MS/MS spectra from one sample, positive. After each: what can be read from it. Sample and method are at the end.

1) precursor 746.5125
703.4711 : 1000 (C39H69NaO7P+ (C2H5N lost)); 184.0743 : 810; 164.0092 : 780 (C2H8NNaO4P+);
605.4937 : 708; 120.9668 : 504; 463.2245 : 368 (C23H37NaO6P+);
279.2698 : 275 (C19H35O+); 583.5120 : 150 (C39H67O3+); 145.9986 : 139 (C2H6NNaO3P+);
746.5118 : 101 (C41H74NNaO7P+ (precursor)); 417.2399 : 91 (C19H39NaO6P+); 623.5045 : 83;
185.0780 : 79; 95.0860 : 79 (C7H11+); 386.2451 : 67 (C18H38NNaO4P+);
121.1019 : 59 (C9H13+); 97.0653 : 59 (C6H9O+); 176.9933 : 57 (C3H7NaO5P+);
109.1018 : 43 (C8H13+); 135.1175 : 43 (C10H15+); 203.1806 : 42 (C15H23+)
Annotation: Ion formula probably C41H74NNaO7P+. Class: Glycerophospholipids. This scan alone may not settle the call. RT 20.3 min.

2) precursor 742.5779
601.5931 : 1000 (C41H77O2+); 184.0587 : 645; 682.5941 : 324;
683.5915 : 188; 502.4218 : 59
Annotation: Ion formula probably C42H81NO7P+. This scan alone may not settle the call. RT 20.2 min.

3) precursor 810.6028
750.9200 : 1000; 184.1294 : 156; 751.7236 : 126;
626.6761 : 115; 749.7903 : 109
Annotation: Ion formula probably C46H85NO8P+. Some main peaks are unassigned, so the spectrum may be mixed. RT 20.8 min.

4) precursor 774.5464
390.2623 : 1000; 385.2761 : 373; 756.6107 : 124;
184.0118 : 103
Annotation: Ion formula probably C45H77NO7P+. RT 20.1 min.

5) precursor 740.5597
681.4869 : 1000 (C37H71NaO7P+ (C3H9N lost)); 146.9827 : 558 (C2H5NaO4P+); 535.5115 : 530 (C35H67O3+);
557.4936 : 229; 740.5605 : 137 (C40H80NNaO7P+ (precursor))
Annotation: A weak lead: PC O-32:1, C40H80NO7P, [M+Na]+. RT 20.0 min.

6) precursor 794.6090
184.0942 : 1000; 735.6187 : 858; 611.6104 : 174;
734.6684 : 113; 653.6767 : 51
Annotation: Ion formula probably C46H85NO7P+. This scan alone may not settle the call. RT 20.2 min.

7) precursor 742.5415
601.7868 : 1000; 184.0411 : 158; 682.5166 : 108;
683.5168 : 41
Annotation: Ion formula probably C41H77NO8P+. This scan alone may not settle the call. Some main peaks are unassigned, so the spectrum may be mixed. RT 20.1 min.

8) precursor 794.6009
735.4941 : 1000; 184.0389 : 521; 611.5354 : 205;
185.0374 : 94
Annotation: Ion formula probably C46H83NO7P+. The selected precursor is its M+2 isotope peak. RT 20.0 min.

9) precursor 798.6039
184.0513 : 1000; 755.5522 : 235 (C42H78NO8P+•); 754.5888 : 102 (C44H83O7P+•);
739.5177 : 81; 740.5855 : 74; 657.5920 : 62
Annotation: Ion formula probably C45H85NO8P+. RT 20.3 min.

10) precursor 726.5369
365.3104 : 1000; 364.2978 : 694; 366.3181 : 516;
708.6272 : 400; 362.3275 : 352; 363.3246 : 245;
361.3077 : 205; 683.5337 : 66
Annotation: Ion formula probably C41H75NO7P+. The selected precursor is its M+2 isotope peak. RT 20.3 min.

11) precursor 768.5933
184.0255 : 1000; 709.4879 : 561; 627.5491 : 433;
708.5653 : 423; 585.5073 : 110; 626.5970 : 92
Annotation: Ion formula probably C44H83NO7P+. This scan alone may not settle the call. RT 20.1 min.

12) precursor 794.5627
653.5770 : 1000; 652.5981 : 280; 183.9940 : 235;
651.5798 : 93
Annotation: Ion formula probably C45H79NO8P+. The selected precursor is its M+2 isotope peak. RT 20.8 min.

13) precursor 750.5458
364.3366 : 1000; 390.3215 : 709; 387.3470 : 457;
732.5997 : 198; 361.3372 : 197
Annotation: Ion formula probably C43H77NO7P+. This scan alone may not settle the call. RT 20.4 min.

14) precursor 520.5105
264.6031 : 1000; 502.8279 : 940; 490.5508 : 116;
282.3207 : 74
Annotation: Ion formula C34H66NO2+; adduct and structure open. This scan alone may not settle the call. Some main peaks are unassigned, so the spectrum may be mixed. RT 20.9 min.

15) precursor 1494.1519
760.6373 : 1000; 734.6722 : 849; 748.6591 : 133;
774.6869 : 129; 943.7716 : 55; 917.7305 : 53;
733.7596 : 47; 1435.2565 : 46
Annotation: Ion formula probably C80H164N2NaO16P2+. This ion alone may not settle the call. Some main peaks are unassigned, so the spectrum may be mixed. RT 20.5 min.

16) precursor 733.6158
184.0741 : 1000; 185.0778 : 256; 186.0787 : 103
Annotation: Ion formula probably C41H84N2O6P+. The selected precursor is its M+2 isotope peak. RT 20.5 min.

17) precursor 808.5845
146.9826 : 1000 (C2H5NaO4P+); 625.5203 : 783; 603.5382 : 449 (C39H71O4+);
749.5134 : 250 (C41H75NaO8P+ (C3H9N lost)); 808.5873 : 101 (C44H84NNaO8P+ (precursor)); 467.2557 : 72 (C23H41NaO6P+);
265.2542 : 47 (C18H33O+)
Annotation: Ion formula C44H84NNaO8P+; adduct and structure open. Class: Glycerophospholipids. RT 20.7 min.

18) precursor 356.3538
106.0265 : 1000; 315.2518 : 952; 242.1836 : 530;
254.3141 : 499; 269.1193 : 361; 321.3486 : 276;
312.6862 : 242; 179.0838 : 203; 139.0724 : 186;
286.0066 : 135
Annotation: Ion formula probably C22H46NO2+. Some main peaks are unassigned, so the spectrum may be mixed. RT 20.2 min.

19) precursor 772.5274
184.0742 : 1000; 164.0092 : 373 (C2H8NNaO4P+); 120.9667 : 328;
631.5092 : 242 (C41H68NaO3+); 729.4864 : 227 (C41H71NaO7P+ (C2H5N lost)); 489.2398 : 119 (C25H39NaO6P+);
279.2696 : 110 (C19H35O+); 145.9985 : 63 (C2H6NNaO3P+); 609.5273 : 54 (C41H69O3+);
95.0860 : 48 (C7H11+); 463.2239 : 48 (C23H37NaO6P+); 121.1018 : 41 (C9H13+)
Annotation: Ion formula probably C43H76NNaO7P+. RT 20.5 min.

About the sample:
Sample origin: Homo sapiens
MS platform: LTQ Orbitrap Velos
Study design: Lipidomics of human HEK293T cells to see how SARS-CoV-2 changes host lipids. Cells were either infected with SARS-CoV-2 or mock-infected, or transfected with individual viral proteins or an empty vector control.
Time: 48 h
Material: cells
Strain: HEK293T
Treatment: viral protein NSP11 plasmid
Study: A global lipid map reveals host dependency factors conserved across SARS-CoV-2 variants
